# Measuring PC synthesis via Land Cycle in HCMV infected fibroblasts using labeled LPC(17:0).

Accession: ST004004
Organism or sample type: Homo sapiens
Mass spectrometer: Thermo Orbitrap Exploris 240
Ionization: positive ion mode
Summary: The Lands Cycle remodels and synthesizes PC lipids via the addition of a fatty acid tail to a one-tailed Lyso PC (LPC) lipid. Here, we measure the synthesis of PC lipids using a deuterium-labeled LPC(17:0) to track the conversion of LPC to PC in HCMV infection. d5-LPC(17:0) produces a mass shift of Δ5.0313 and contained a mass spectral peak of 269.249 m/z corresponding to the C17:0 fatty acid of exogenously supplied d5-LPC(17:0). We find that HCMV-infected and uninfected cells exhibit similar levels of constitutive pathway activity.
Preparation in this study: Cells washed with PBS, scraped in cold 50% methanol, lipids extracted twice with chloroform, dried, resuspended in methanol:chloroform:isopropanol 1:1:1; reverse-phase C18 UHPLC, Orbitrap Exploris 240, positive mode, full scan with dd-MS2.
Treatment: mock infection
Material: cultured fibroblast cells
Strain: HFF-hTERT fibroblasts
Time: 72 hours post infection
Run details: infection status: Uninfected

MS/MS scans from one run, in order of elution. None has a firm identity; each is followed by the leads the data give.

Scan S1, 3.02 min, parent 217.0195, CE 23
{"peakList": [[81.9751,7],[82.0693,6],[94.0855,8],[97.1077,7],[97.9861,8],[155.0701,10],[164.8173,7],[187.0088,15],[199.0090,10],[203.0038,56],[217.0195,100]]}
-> Ranked ion formulas (unconfirmed): C8H10ClN2OS+ (43% of fragment height). Top candidate: [M+H]+ of C8H9ClN2OS. Mass differences fit H2O to 199.0090, CH2O to 187.0088.

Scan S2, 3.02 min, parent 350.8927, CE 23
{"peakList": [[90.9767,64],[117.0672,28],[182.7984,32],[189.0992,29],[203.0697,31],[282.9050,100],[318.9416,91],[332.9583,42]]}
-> Likely inorganic or metal-containing ion. Estimated probability 0.80.

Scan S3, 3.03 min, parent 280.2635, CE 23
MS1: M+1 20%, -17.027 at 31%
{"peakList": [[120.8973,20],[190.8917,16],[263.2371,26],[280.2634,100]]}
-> Composition C18H34NO+; not identified further.

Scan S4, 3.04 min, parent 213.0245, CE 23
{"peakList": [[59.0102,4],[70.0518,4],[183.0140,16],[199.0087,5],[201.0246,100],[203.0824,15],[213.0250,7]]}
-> Ranked ion formulas (unconfirmed): C9H10ClN2S+ (51% of fragment height); C6H13O4S2+ (68% of fragment height). Mass differences fit CH2O to 183.0140.

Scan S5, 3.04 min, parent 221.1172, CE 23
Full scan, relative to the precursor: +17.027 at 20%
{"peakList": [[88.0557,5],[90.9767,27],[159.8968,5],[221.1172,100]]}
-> Ion formula probably C13H17O3+. This scan alone may not settle the call.

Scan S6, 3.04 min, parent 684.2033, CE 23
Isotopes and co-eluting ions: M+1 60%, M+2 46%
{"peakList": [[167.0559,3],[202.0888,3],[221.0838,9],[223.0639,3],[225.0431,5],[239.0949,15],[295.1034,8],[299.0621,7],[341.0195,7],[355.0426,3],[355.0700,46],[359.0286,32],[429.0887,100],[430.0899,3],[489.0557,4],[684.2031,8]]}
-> Likely siloxane background ion. Estimated probability 0.95.

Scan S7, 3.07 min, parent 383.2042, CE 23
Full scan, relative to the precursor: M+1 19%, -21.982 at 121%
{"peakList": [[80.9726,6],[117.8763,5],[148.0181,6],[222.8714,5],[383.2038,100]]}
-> Ion formula probably C18H32NaO7+. This scan alone may not settle the call.

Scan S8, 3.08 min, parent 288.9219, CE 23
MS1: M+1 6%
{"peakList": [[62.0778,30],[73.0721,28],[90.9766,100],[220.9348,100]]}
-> Likely inorganic or metal-containing ion. Estimated probability 0.65.

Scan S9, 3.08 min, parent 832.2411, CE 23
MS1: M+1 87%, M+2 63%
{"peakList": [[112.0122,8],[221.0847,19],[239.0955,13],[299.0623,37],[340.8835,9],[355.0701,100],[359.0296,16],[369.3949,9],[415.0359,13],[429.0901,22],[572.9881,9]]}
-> Likely siloxane background ion. Estimated probability 0.95.

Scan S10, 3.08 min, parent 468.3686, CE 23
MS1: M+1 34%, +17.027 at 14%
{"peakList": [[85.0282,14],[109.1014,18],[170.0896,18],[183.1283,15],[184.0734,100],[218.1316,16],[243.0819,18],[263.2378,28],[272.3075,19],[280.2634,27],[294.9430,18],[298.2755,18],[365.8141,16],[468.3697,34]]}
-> Unassigned.

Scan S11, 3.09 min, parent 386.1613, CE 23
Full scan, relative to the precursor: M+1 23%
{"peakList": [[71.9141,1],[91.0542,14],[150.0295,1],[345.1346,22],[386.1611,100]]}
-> Ion formula probably C22H20N5O2+. Estimated probability 0.76.

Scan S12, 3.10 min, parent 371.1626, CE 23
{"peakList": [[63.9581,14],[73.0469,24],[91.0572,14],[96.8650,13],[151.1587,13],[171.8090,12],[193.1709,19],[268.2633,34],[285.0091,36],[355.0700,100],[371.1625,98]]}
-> Likely siloxane background ion. Estimated probability 0.95. The spectrum may be mixed.

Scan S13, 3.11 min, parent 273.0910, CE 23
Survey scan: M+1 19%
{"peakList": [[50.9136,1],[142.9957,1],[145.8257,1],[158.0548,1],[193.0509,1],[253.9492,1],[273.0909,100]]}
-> Ion formula probably C19H13O2+. This scan alone may not settle the call.

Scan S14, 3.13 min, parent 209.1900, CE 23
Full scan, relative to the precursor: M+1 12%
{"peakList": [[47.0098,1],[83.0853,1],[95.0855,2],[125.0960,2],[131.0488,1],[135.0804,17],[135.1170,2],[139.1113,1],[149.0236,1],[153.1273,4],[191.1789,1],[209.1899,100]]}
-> Composition C14H25O+; not identified further.

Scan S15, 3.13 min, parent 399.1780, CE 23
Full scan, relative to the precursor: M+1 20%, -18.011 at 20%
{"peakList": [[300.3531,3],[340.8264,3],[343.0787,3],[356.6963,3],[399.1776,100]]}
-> Ion formula probably C18H32KO7+. Another ion of the same compound would help confirm this.

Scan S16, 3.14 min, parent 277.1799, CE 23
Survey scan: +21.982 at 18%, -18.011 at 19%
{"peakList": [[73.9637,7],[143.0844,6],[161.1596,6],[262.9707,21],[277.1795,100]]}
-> Ion formula probably C17H25O3+. This scan alone may not settle the call.

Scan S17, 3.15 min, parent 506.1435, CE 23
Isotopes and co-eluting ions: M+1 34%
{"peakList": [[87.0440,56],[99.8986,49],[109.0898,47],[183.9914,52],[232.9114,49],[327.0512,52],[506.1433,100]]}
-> C22H25ClN5O7+; most likely C22H24ClN5O7 as [M+H]+. No structure assigned. Estimated probability 0.74.
Possible structures for C22H24ClN5O7 [M+H]+ (probability): 0.47 CC(=O)Nc1cc(N(CCOC(C)=O)CCOC(C)=O)ccc1N=Nc1ccc([N+](=O)[O-])cc1Cl; 0.53 something else

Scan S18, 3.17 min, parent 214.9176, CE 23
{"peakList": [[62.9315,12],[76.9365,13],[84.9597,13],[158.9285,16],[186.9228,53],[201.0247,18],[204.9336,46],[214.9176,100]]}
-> Likely inorganic or metal-containing ion. Estimated probability 0.80.

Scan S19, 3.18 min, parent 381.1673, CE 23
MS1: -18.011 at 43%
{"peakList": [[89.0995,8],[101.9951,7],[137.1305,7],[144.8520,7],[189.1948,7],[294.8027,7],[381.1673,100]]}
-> Ion formula probably C21H26NaO5+. Another ion of the same compound would help confirm this.

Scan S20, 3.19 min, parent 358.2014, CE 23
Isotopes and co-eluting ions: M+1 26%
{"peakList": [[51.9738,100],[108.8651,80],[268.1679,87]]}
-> Ion formula probably C21H28NO4+.

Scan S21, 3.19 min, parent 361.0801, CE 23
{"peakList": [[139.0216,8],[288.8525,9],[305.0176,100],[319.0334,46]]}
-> Likely metal adduct ion. Estimated probability 0.75. The spectrum may be mixed.

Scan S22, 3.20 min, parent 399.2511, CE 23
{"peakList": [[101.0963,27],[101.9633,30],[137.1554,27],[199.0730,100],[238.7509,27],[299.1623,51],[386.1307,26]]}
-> [M+H]+ of C18H39O7P; best candidate, uncertain: Tri(butoxyethyl)phosphate, CCCCOCCOP(=O)(OCCOCCCC)OCCOCCCC. Likely class: Organic phosphoric acids and derivatives. Estimated probability 0.61. The spectrum may be mixed.
Possible structures for C18H39O7P [M+H]+ (probability): 0.70 Tri(butoxyethyl)phosphate, CCCCOCCOP(=O)(OCCOCCCC)OCCOCCCC; 0.07 tris[1-(2-methylpropoxy)ethyl] phosphate, CC(C)COC(C)OP(=O)(OC(C)OCC(C)C)OC(C)OCC(C)C; 0.23 something else
